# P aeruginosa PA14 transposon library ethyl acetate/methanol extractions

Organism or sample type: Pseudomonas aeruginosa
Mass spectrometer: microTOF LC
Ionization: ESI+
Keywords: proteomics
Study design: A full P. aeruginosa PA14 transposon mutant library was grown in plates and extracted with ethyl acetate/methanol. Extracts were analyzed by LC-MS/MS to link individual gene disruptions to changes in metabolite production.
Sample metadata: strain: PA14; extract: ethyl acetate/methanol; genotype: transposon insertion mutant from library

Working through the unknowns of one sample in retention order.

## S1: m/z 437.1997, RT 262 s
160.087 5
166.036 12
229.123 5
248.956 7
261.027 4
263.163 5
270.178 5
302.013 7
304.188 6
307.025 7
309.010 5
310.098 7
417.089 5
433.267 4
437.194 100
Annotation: Best ion formula, uncertain: C24H30NaO6+. Another ion of the same compound would help confirm this.

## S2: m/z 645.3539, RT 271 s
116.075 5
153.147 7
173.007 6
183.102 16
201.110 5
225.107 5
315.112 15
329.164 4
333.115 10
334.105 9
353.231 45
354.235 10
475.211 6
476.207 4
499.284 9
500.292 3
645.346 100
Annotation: Best ion formula, uncertain: C30H54NaO13+. A better scan would help confirm this.
Structure candidates for C30H54O13 [M+Na]+, most likely first: CCCCCCCC(CC(=O)O)OC(=O)CC(CCCCC)OC1OC(C)C(O)C(O)C1OC1OC(C)C(O)C(O)C1O 0.21; CCCCCCCC(CC(=O)OC(CCCCC)CC(=O)O)OC1OC(C)C(O)C(O)C1OC1OC(C)C(O)C(O)C1O 0.03; not listed 0.76

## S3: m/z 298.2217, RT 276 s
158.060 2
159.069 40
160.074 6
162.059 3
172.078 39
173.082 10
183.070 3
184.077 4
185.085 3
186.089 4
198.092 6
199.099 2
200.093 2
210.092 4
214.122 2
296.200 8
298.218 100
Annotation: [M+H]+ of C20H27NO; a weak lead is CCCCCCCCC=CCc1cc(=O)c2ccccc2[nH]1 or something close to it.

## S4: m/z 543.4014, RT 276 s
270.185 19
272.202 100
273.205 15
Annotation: Best ion formula, uncertain: C36H51N2O2+.

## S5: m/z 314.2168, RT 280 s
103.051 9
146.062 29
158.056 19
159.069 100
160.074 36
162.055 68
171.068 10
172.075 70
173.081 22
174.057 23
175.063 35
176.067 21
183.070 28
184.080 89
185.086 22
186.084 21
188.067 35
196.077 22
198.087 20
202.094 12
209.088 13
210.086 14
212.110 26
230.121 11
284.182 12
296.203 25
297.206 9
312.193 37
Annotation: Likely formula C20H27NO2 ([M+H]+, ion C20H28NO2+).

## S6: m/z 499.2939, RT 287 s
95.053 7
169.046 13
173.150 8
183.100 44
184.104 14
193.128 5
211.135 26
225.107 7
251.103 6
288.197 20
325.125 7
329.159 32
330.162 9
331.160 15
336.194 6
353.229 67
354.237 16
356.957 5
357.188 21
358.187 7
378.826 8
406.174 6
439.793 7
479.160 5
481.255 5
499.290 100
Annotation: Likely formula C24H44O9 ([M+Na]+, ion C24H44NaO9+). A better scan would help confirm this.
Structure candidates for C24H44O9 [M+Na]+, most likely first: CCCCCCCC(CC(=O)O)OC(=O)CC(CCCCC)OC1OC(C)C(O)C(O)C1O 0.20; not listed 0.80

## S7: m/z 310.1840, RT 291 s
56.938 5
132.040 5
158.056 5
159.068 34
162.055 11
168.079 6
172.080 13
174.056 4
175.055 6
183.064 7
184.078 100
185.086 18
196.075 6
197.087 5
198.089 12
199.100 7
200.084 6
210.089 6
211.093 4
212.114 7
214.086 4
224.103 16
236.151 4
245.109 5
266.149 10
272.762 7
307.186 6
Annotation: Best ion formula, uncertain: C20H24NO2+. A better scan would help confirm this.

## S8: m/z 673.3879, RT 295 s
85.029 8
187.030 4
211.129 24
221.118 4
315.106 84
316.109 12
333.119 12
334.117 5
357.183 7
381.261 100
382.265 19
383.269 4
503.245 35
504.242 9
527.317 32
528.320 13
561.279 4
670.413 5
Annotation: [M+Na]+ of C32H58O13; a weak lead is Rha-Rha-C10-C10, CCCCCCCC(CC(=O)O)OC(=O)CC(CCCCCCC)OC1OC(C)C(O)C(O)C1OC1OC(C)C(O)C(O)C1O or something close to it. Class: Fatty Acyls.
Structure candidates for C32H58O13 [M+Na]+, most likely first: Rha-Rha-C10-C10, CCCCCCCC(CC(=O)O)OC(=O)CC(CCCCCCC)OC1OC(C)C(O)C(O)C1OC1OC(C)C(O)C(O)C1O 0.65; CCCCCCCC(CC(=O)O)OC(=O)CC(CCCCCCC)OC1OC(C)C(O)C(OC2OC(C)C(O)C(O)C2O)C1O 0.06; CCCCCCCC(CC(=O)O)OC(=O)CC(CCCCCCC)OC1(OC2OC(C)C(O)C(O)C2O)COC(C)C(O)C1O 0.05; CCCCCC(C)C(CC(=O)O)OC(=O)CC(OC1OC(C)C(O)C(O)C1OC1OC(C)C(O)C(O)C1O)C(C)CCCCC 0.04; not listed 0.20

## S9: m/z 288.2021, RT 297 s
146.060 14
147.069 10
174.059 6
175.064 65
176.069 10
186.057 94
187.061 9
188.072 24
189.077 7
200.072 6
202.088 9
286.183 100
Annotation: Likely calcium adduct ion: CaC17H30N+.

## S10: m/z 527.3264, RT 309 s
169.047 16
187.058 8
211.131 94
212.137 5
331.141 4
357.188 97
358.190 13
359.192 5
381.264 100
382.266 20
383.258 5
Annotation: [M+Na]+ of C26H48O9; probably Rha-C10-C10, CCCCCCCC(CC(=O)O)OC(=O)CC(CCCCCCC)OC1OC(C)C(O)C(O)C1O or a near isomer.
Structure candidates for C26H48O9 [M+Na]+, most likely first: Rha-C10-C10, CCCCCCCC(CC(=O)O)OC(=O)CC(CCCCCCC)OC1OC(C)C(O)C(O)C1O 0.80; not listed 0.20

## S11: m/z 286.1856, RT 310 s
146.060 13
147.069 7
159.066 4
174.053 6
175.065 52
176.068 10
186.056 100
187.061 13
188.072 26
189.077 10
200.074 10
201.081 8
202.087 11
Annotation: Likely calcium adduct ion: CaC15H29NNa+.

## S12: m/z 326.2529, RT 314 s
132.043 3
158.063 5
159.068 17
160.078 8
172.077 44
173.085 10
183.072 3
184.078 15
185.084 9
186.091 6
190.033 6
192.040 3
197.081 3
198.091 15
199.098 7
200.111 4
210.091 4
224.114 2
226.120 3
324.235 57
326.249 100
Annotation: Likely formula C22H31NO ([M+H]+, ion C22H32NO+).
Structure candidates for C22H31NO [M+H]+, most likely first: 3-[(E)-dodec-1-enyl]-2-methyl-1H-quinolin-4-one, CCCCCCCCCCC=Cc1c(C)[nH]c2ccccc2c1=O 0.14; 2-[(E)-tridec-4-enyl]-1H-quinolin-4-one, CCCCCCCCC=CCCCc1cc(=O)c2ccccc2[nH]1 0.07; 2-[(Z)-dodec-5-enyl]-1-methylquinolin-4-one, CCCCCCC=CCCCCc1cc(=O)c2ccccc2n1C 0.05; 2-[(E)-dodec-1-enyl]-1-methylquinolin-4-one, CCCCCCCCCCC=Cc1cc(=O)c2ccccc2n1C 0.04; 1-ethyl-2-[(E)-undec-1-enyl]quinolin-4-one, CCCCCCCCCC=Cc1cc(=O)c2ccccc2n1CC 0.03; not listed 0.67

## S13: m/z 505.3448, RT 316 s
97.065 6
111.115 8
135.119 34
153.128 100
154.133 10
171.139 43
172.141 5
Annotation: [M+H]+ of C26H48O9; probably Rha-C10-C10, CCCCCCCC(CC(=O)O)OC(=O)CC(CCCCCCC)OC1OC(C)C(O)C(O)C1O or a near isomer.
Structure candidates for C26H48O9 [M+H]+, most likely first: Rha-C10-C10, CCCCCCCC(CC(=O)O)OC(=O)CC(CCCCCCC)OC1OC(C)C(O)C(O)C1O 0.80; not listed 0.20

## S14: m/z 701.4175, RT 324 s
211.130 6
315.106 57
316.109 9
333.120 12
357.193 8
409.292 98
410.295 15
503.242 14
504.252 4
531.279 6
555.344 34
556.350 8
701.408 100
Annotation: [M+Na]+ of C34H62O13; a weak lead is CCCCCCCCCC(CC(=O)O)OC(=O)CC(CCCCCCC)OC1OC(C)C(O)C(O)C1OC1OC(C)C(O)C(O)C1O or something close to it. Class: Fatty Acyls.
Structure candidates for C34H62O13 [M+Na]+, most likely first: CCCCCCCCCC(CC(=O)O)OC(=O)CC(CCCCCCC)OC1OC(C)C(O)C(O)C1OC1OC(C)C(O)C(O)C1O 0.38; not listed 0.62

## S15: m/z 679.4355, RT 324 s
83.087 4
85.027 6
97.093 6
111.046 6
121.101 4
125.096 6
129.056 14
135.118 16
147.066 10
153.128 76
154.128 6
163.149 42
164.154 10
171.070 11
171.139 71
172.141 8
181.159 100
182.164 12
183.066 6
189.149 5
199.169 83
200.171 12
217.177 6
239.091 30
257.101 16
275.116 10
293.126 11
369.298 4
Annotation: [M+H]+ of C34H62O13; a weak lead is CCCCCCCCCC(CC(=O)O)OC(=O)CC(CCCCCCC)OC1OC(C)C(O)C(O)C1OC1OC(C)C(O)C(O)C1O or something close to it. Class: Fatty Acyls.
Structure candidates for C34H62O13 [M+H]+, most likely first: CCCCCCCCCC(CC(=O)O)OC(=O)CC(CCCCCCC)OC1OC(C)C(O)C(O)C1OC1OC(C)C(O)C(O)C1O 0.16; CCCCCCCCCC(CC(=O)OC(CCCCCCC)CC(=O)O)OC1OC(C)C(O)C(O)C1OC1OC(C)C(O)C(O)C1O 0.14; CCCCCCCCCC(CC(=O)O)OC(=O)CC(CCCCCCC)OC1OC(C)C(O)C(OC2OC(C)C(O)C(O)C2O)C1O 0.04; not listed 0.66

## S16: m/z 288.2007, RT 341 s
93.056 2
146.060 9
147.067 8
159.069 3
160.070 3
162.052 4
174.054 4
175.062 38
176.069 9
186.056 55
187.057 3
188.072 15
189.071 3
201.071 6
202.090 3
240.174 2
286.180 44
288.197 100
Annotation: Composition C18H26NO2+; not identified further.

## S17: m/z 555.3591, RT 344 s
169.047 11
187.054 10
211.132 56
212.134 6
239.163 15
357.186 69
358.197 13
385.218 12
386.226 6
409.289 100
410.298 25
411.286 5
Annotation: [M+Na]+ of C28H52O9; a weak lead is CCCCCCCCCC(CC(=O)O)OC(=O)CC(CCCCCCC)OC1OC(C)C(O)C(O)C1O or something close to it. Class: Fatty Acyls.
Structure candidates for C28H52O9 [M+Na]+, most likely first: CCCCCCCCCC(CC(=O)O)OC(=O)CC(CCCCCCC)OC1OC(C)C(O)C(O)C1O 0.40; CCCCCCCCCC(CC(=O)OC(CCCCCCC)CC(=O)O)OC1OC(C)C(O)C(O)C1O 0.15; not listed 0.45

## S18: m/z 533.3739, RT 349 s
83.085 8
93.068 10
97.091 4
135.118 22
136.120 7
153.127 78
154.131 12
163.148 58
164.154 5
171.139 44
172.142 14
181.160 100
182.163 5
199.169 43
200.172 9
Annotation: [M+H]+ of C28H52O9; a weak lead is CCCCCCCCCC(CC(=O)OC(CCCCCCC)CC(=O)O)OC1OC(C)C(O)C(O)C1O or something close to it.
Structure candidates for C28H52O9 [M+H]+, most likely first: CCCCCCCCCC(CC(=O)OC(CCCCCCC)CC(=O)O)OC1OC(C)C(O)C(O)C1O 0.26; CCCCCCCCCC(CC(=O)O)OC(=O)CC(CCCCCCC)OC1OC(C)C(O)C(O)C1O 0.18; not listed 0.56

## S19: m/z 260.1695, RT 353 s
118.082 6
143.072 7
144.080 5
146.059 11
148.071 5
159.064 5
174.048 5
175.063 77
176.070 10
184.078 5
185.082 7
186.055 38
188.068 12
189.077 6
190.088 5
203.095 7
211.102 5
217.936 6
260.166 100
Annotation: Likely calcium adduct ion: CaC15H26N+. A better scan would help confirm this.
